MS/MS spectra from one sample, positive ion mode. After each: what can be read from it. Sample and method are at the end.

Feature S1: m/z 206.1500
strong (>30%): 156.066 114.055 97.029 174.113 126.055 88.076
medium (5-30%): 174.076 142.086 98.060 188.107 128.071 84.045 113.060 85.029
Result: Fragments with one fitting formula: 174.113 C8H16NO3+, 98.060 C5H8NO+, 88.076 C4H10NO+, 84.045 C4H6NO+. Eluted at 0.7 min.

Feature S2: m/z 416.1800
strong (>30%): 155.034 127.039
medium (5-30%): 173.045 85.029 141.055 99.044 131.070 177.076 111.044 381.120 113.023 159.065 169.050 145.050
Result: Fragments with one fitting formula: 173.045 C7H9O5+, 159.065 C7H11O4+, 155.034 C7H7O4+, 145.050 C6H9O4+, 141.055 C7H9O3+, 131.070 C6H11O3+, 127.039 C6H7O3+, 113.023 C5H5O3+, 111.044 C6H7O2+, 99.044 C5H7O2+, 85.029 C4H5O2+. Candidate ion formulas, none certain: C19H27N3NaO6+, score 0.12. Eluted at 2.3 min.

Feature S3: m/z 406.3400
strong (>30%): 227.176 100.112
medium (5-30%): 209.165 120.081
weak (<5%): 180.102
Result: Fragments with one fitting formula: 120.081 C8H10N+, 100.112 C6H14N+. Eluted at 2.9 min.

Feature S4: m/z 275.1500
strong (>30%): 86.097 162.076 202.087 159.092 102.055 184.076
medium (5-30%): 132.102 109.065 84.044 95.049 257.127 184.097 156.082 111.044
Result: Fragments with one fitting formula: 159.092 C10H11N2+, 111.044 C6H7O2+, 109.065 C7H9O+, 102.055 C4H8NO2+, 95.049 C6H7O+, 86.097 C5H12N+, 84.044 C4H6NO+. Eluted at 3.3 min.

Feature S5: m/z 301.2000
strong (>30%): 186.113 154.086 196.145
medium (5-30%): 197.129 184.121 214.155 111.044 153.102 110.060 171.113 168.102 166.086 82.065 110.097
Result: Fragments with one fitting formula: 153.102 C8H13N2O+, 111.044 C6H7O2+, 110.097 C7H12N+, 110.060 C6H8NO+, 82.065 C5H8N+. Eluted at 3.4 min.

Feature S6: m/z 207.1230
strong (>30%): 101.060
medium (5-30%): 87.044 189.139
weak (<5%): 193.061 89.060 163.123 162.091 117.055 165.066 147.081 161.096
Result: Ion C9H19O5+, likely [M+H]+ of C9H18O5; structure open. Eluted at 3.6 min.
Assigned peaks: 101.060: C5H9O2+ | 87.044: C4H7O2+

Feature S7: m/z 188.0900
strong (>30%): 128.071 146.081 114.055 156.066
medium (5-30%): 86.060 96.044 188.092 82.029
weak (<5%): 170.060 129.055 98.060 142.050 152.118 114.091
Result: Ion C8H14NO4+, likely [M+H]+ of C8H13NO4; structure open. Eluted at 3.8 min.
Assigned peaks: 188.092: C8H14NO4+ precursor | 156.066: C7H10NO3+ loss of CH4O | 146.081: C6H12NO3+ loss of C2H2O | 128.071: C6H10NO2+ loss of C2H4O2 | 114.055: C5H8NO2+ loss of C3H6O2 | 96.044: C5H6NO+ loss of C3H8O3 | 86.060: C4H8NO+ | 82.029: C4H4NO+

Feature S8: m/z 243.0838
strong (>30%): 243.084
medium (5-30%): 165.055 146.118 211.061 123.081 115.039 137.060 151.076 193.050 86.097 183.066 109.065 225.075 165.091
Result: Fragments with one fitting formula: 115.039 C5H7O3+. Eluted at 3.8 min.

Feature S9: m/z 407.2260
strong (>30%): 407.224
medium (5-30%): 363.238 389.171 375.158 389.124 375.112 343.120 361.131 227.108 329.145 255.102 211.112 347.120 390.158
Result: Tentative composition C17H36NaO9+. This ion alone may not settle the call. Eluted at 4.2 min.

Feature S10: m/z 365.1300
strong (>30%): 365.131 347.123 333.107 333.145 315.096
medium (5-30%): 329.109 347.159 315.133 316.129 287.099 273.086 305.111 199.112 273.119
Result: Precursor loses 2 H2O to 329.109. Eluted at 4.3 min.

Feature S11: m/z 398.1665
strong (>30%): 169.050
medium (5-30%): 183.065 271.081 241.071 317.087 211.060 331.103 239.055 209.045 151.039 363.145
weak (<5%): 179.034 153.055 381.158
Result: Ion C15H28NO11+, likely [M+NH4]+ of C15H24O11; structure open. Eluted at 4.6 min.
Assigned peaks: 331.103: C14H19O9+ loss of CH9NO2 | 317.087: C13H17O9+ loss of C2H11NO2 | 271.081: C12H15O7+ | 211.060: C10H11O5+ | 209.045: C10H9O5+ | 183.065: C9H11O4+ | 179.034: C9H7O4+ | 169.050: C8H9O4+ | 153.055: C8H9O3+ | 151.039: C8H7O3+

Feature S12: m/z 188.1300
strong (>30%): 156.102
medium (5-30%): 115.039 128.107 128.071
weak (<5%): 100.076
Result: Fragments with one fitting formula: 156.102 C8H14NO2+, 128.107 C7H14NO+, 128.071 C6H10NO2+, 115.039 C5H7O3+. Eluted at 4.6 min.

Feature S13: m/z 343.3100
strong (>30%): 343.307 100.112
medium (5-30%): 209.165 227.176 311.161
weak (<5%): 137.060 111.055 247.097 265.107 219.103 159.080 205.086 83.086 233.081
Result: Fragments with one fitting formula: 137.060 C8H9O2+, 111.055 C5H7N2O+, 100.112 C6H14N+. Eluted at 4.7 min.

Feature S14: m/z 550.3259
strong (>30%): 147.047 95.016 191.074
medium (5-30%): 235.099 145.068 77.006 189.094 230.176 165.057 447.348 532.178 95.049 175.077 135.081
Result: Fragments with one fitting formula: 135.081 C9H11O+, 95.049 C6H7O+. Eluted at 4.7 min.

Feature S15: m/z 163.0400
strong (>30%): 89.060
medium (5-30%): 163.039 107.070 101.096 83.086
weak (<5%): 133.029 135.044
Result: Fragments with one fitting formula: 89.060 C4H9O2+. Eluted at 4.9 min.

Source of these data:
Source given for the study: environmental samples
Instrument: Q Exactive
Material: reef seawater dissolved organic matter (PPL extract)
Extract: solid-phase extraction (PPL)
Setting: coral reef, Moorea
Data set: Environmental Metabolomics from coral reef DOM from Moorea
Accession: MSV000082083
